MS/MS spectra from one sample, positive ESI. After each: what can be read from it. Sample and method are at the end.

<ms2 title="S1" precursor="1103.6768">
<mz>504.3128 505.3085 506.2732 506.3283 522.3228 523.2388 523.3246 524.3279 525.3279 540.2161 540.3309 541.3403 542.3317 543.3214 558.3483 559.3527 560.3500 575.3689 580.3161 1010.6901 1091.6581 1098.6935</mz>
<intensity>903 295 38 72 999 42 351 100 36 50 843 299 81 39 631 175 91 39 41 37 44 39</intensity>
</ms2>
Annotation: Ion formula probably C52H104NaO22+. This ion alone may not settle the call. Some main peaks are unassigned, so the spectrum may be mixed. Retention time: 290 s.

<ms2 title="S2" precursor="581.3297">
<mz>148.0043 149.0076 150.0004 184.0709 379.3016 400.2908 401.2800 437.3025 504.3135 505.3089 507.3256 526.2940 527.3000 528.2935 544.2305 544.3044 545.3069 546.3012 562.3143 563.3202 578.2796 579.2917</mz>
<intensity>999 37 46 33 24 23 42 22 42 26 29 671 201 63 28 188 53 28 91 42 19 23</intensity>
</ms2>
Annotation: Ion C29H51NNaO7S+, likely [M+Na]+ of C29H51NO7S; structure open. Class: Steroids and steroid derivatives. The selected precursor is its M+1 isotope peak. Confidence 0.92. Retention time: 289 s.

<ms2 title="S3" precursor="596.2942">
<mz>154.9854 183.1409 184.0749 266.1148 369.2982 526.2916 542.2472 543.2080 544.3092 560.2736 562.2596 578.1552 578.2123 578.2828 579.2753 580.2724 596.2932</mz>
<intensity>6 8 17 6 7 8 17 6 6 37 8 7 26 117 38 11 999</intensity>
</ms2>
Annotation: Mass differences fit H2O to 578.2828, 2 H2O to 560.2736. Retention time: 288 s.

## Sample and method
Source given for the study: animalia
Instrument: maXis
Preparation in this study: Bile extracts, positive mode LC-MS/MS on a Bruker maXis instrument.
Method: positive mode LC-MS/MS, maXis
Material: bile
Dataset: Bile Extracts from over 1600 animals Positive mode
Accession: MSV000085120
